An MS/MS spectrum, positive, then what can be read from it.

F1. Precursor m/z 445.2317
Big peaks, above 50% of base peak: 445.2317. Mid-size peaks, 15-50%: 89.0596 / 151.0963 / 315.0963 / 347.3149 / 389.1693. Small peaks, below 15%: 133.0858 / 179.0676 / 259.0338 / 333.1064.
Tentatively dibutyl 2-dibutoxyphosphorylbutanedioate, CCCCOC(=O)CC(C(=O)OCCCC)P(=O)(OCCCC)OCCCC or a related isomer (C20H39O7P, [M+Na]+). Confidence 0.51. Elutes at 7.5 min.
Structure candidates for C20H39O7P [M+Na]+, most likely first: dibutyl 2-dibutoxyphosphorylbutanedioate, CCCCOC(=O)CC(C(=O)OCCCC)P(=O)(OCCCC)OCCCC, p=0.32 | none of these, p=0.68
Annotated peaks: 89.0596 C4H9O2+ | 151.0963 C6H15O4+ | 179.0676 C8H12NaO3+ | 259.0338 C8H13NaO6P+ | 315.0963 C12H21NaO6P+ | 333.1064 C12H23NaO7P+ | 389.1693 C16H31NaO7P+ loss of C4H8 | 445.2317 C20H39NaO7P+ (precursor)

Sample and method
Source given for the study: built environment
MS platform: Q Exactive
This injection: surface location: floor_by_exit; extract: 50% ethanol; setting: research building; method: C18 positive ESI Q Exactive Plus; material: linoleum surface swab
Data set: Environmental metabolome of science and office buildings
